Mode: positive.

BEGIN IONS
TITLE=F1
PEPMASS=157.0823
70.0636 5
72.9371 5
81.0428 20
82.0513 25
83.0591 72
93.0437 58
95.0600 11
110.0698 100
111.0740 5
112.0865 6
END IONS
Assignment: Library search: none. No formula scored well. By mass alone: 95.0600 C5H7N2+. Eluted at 0.2 min.

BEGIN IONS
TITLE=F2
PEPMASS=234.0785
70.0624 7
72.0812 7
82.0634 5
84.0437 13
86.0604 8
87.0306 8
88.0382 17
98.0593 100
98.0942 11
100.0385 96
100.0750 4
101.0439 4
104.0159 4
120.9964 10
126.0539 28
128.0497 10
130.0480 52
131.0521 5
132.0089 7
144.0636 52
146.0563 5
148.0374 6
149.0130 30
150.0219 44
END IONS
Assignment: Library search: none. Candidate ion formulas, none certain: C9H16NO4S+ 0.89. Top candidate: [M+H]+ of C9H15NO4S. Under C9H16NO4S+: fragment formulas: 150.0219 C4H8NO3S+, 148.0374 C8H6NO2+, 144.0636 C6H10NO3+, 132.0089 C4H6NO2S+, 130.0480 C5H8NO3+, 126.0539 C6H8NO2+, 104.0159 C3H6NOS+, 100.0750 C5H10NO+, 100.0385 C4H6NO2+, 98.0942 C6H12N+, 98.0593 C5H8NO+, 88.0382 C3H6NO2+, 86.0604 C4H8NO+, 84.0437 C4H6NO+, 82.0634 C5H8N+, 72.0812 C4H10N+. Eluted at 0.3 min.

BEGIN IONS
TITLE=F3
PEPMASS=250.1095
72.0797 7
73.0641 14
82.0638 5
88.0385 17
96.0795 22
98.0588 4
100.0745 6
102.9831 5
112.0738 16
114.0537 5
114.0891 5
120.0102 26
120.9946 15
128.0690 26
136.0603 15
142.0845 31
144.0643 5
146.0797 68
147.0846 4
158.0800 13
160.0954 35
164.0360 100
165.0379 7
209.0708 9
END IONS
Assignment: Ion formula probably C10H20NO4S+. Eluted at 0.4 min.
Assigned peaks: 164.0360 C5H10NO3S+ loss of C5H10O | 160.0954 C7H14NO3+ loss of C3H6OS | 158.0800 C7H12NO3+ loss of C3H8OS | 146.0797 C6H12NO3+ | 144.0643 C6H10NO3+ | 142.0845 C7H12NO2+ | 136.0603 C4H10NO4+ | 128.0690 C6H10NO2+ | 120.9946 C3H5O3S+ | 120.0102 C3H6NO2S+ | 114.0891 C6H12NO+ | 114.0537 C5H8NO2+ | 112.0738 C6H10NO+ | 102.9831 C3H3O2S+ | 100.0745 C5H10NO+ | 98.0588 C5H8NO+ | 96.0795 C6H10N+ | 88.0385 C3H6NO2+ | 82.0638 C5H8N+ | 73.0641 C4H9O+ | 72.0797 C4H10N+

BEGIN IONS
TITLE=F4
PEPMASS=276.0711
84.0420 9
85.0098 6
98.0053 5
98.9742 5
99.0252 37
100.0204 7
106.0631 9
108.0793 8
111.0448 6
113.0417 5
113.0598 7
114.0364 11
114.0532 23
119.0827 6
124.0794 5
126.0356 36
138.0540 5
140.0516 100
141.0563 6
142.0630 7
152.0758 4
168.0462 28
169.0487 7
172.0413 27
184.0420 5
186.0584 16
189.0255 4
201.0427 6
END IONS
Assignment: Likely formula C11H17NO3S2 ([M+H]+, ion C11H18NO3S2+). Eluted at 3.5 min.
Assigned peaks: 186.0584 C8H12NO2S+ loss of C3H6OS | 172.0413 C7H10NO2S+ | 168.0462 C8H10NOS+ | 142.0630 C10H8N+ | 140.0516 C7H10NS+ | 138.0540 C7H8NO2+ | 126.0356 C6H8NS+ | 119.0827 C9H11+ | 114.0532 C5H8NO2+ | 114.0364 C5H8NS+ | 113.0598 C6H9O2+ | 113.0417 C6H9S+ | 111.0448 C6H7O2+ | 108.0793 C7H10N+ | 106.0631 C7H8N+ | 100.0204 C4H6NS+ | 99.0252 C5H7S+ | 98.0053 C4H4NS+ | 85.0098 C4H5S+ | 84.0420 C4H6NO+

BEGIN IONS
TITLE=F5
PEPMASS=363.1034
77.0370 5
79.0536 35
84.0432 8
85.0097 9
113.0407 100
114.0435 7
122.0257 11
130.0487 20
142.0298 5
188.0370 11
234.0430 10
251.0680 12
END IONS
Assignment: Likely formula C14H22N2O5S2 ([M+H]+, ion C14H23N2O5S2+). Class: Carboxylic acids and derivatives. Eluted at 3.6 min.
Candidates for C14H22N2O5S2 [M+H]+, with the chance of each: O=C(CCC(NCC=CC=CCS)C(=O)O)NC(CS)C(=O)O (in silico) 0.20 | other 0.80
Assigned peaks: 251.0680 C8H15N2O5S+ | 188.0370 C7H10NO3S+ | 142.0298 C6H8NOS+ | 130.0487 C5H8NO3+ | 122.0257 C3H8NO2S+ | 113.0407 C6H9S+ | 85.0097 C4H5S+ | 84.0432 C4H6NO+ | 79.0536 C6H7+ | 77.0370 C6H5+

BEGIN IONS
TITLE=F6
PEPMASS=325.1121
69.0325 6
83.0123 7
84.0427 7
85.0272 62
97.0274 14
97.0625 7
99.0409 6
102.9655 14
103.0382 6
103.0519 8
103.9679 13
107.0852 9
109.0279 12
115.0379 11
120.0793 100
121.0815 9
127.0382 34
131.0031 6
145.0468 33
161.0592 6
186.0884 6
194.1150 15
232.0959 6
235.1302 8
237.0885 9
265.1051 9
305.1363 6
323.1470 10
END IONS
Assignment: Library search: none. Candidate ion formulas, none certain: C13H17N4O6+ 0.13. Precursor loses C6H12O6 to 145.0468. By mass alone: 107.0852 C8H11+. Eluted at 3.8 min.

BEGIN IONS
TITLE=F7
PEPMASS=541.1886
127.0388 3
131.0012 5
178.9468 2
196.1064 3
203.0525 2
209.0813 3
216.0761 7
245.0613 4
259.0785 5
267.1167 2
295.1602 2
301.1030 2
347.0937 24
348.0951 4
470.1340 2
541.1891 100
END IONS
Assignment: Ion formula probably C23H34NaO13+. Eluted at 3.9 min.
Assigned peaks: 541.1891 C23H34NaO13+ (precursor) | 301.1030 C15H18NaO5+ | 127.0388 C6H7O3+

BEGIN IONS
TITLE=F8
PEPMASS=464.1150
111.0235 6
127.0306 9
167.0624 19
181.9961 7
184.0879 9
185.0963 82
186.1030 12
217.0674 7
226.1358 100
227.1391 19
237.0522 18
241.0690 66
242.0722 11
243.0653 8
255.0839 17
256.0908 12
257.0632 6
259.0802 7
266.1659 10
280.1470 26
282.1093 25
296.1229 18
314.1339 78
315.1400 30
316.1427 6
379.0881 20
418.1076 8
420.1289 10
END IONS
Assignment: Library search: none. Candidate ion formulas, none certain: C20H22N3O8S+ 0.32. Eluted at 4.0 min.

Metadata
Source given for the study: food metagenome
Mass spectrometer: maXis
Preparation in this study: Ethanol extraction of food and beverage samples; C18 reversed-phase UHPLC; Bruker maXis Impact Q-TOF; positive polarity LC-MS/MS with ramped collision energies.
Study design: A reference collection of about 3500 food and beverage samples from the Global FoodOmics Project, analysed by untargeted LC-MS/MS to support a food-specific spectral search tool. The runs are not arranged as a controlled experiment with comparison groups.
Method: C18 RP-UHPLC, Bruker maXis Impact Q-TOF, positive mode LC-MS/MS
Material: food and beverage
Extract: ethanol
Title: Global Foodomics dataset 3500
Keywords: food
